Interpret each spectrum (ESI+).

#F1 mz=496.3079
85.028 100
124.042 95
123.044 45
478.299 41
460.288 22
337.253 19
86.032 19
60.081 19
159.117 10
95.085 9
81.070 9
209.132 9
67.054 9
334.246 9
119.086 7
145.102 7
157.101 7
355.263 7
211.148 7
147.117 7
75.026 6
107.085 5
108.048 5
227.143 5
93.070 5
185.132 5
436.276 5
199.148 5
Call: Ion C27H46NO5S+, likely [M+H-H2O]+ of C27H47NO6S; structure open. A better scan would help confirm this. (p = 0.77). Eluted at 5.9 min.
Peak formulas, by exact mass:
  m/z 478.299 C27H44NO4S+ loss of H2O
  m/z 460.288 C27H42NO3S+ loss of 2 H2O
  m/z 355.263 C24H35O2+
  m/z 337.253 C24H33O+
  m/z 227.143 C16H19O+
  m/z 211.148 C16H19+
  m/z 209.132 C16H17+
  m/z 199.148 C15H19+
  m/z 185.132 C14H17+
  m/z 159.117 C12H15+
  m/z 157.101 C12H13+
  m/z 147.117 C11H15+
  m/z 145.102 C11H13+
  m/z 124.042 C3H10NO2S+
  m/z 123.044 C7H7O2+
  m/z 119.086 C9H11+
  m/z 108.048 C3H10NOS+
  m/z 107.085 C8H11+
  m/z 95.085 C7H11+
  m/z 93.070 C7H9+
  m/z 85.028 C4H5O2+
  m/z 81.070 C6H9+
  m/z 75.026 C3H7S+
  m/z 67.054 C5H7+
  m/z 60.081 C3H10N+
Candidates, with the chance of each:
  CC(CCC(=O)NCCS(C)(=O)=O)C1CCC2C3C(O)CC4CC(O)CCC4(C)C3CC(O)C12C as [M+H-H2O]+, p=30%
  CC(CCC(=O)NCCS(C)(=O)=O)C1CCC2C3C(=O)CC4CC(O)CCC4(C)C3CCC12C as [M+H]+, p=4%
  something else, p=66%

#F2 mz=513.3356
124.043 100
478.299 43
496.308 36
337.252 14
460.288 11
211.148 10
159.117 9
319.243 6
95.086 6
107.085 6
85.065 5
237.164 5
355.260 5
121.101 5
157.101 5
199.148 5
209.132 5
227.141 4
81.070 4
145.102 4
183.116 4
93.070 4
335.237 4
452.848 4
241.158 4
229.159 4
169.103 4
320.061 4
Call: [M+NH4]+ of C27H45NO5S; best candidate, uncertain: CC(CCC(=O)NCCS(C)(=O)=O)C1CCC2C3C(=O)CC4CC(O)CCC4(C)C3CCC12C. (p = 0.69). Eluted at 5.9 min.
Peak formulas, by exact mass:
  m/z 496.308 C27H46NO5S+ loss of NH3
  m/z 478.299 C27H44NO4S+ loss of H2O + NH3
  m/z 460.288 C27H42NO3S+ loss of 2 H2O + NH3
  m/z 355.260 C19H35N2O4+
  m/z 237.164 C18H21+
  m/z 211.148 C16H19+
  m/z 199.148 C15H19+
  m/z 183.116 C14H15+
  m/z 159.117 C12H15+
  m/z 157.101 C12H13+
  m/z 145.102 C11H13+
  m/z 124.043 C3H10NO2S+
  m/z 121.101 C9H13+
  m/z 107.085 C8H11+
  m/z 95.086 C7H11+
  m/z 93.070 C7H9+
  m/z 85.065 C5H9O+
  m/z 81.070 C6H9+
Candidates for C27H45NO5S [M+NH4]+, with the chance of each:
  CC(CCC(=O)NCCS(C)(=O)=O)C1CCC2C3C(=O)CC4CC(O)CCC4(C)C3CCC12C, p=69%
  something else, p=31%

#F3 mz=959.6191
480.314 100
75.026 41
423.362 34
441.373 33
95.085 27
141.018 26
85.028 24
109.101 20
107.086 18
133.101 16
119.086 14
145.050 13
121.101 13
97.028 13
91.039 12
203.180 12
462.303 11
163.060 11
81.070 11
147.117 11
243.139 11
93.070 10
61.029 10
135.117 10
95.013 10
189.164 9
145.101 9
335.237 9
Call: Tentative composition C54H91N2O8S2+. A better scan would help confirm this. (p = 0.84). Eluted at 6.0 min.
Peak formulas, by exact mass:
  m/z 480.314 C27H46NO4S+
  m/z 462.303 C27H44NO3S+
  m/z 441.373 C30H49O2+
  m/z 423.362 C30H47O+
  m/z 243.139 C16H19O2+
  m/z 203.180 C15H23+
  m/z 189.164 C14H21+
  m/z 147.117 C11H15+
  m/z 145.101 C11H13+
  m/z 145.050 C6H9O4+
  m/z 141.018 C6H5O4+
  m/z 135.117 C10H15+
  m/z 133.101 C10H13+
  m/z 121.101 C9H13+
  m/z 119.086 C9H11+
  m/z 109.101 C8H13+
  m/z 107.086 C8H11+
  m/z 97.028 C5H5O2+
  m/z 95.085 C7H11+
  m/z 95.013 C5H3O2+
  m/z 93.070 C7H9+
  m/z 91.039 C3H7O3+
  m/z 85.028 C4H5O2+
  m/z 81.070 C6H9+
  m/z 75.026 C3H7S+
  m/z 61.029 C2H5O2+

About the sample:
Organism: Mus musculus
Acquired on: Q Exactive
Preparation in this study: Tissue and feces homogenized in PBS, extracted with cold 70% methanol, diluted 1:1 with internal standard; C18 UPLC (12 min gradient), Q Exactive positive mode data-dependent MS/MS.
Run details: material: feces; extract: 70% methanol; genotype: Baat knockout
Study: BAAT knockout mouse metabolome
Repository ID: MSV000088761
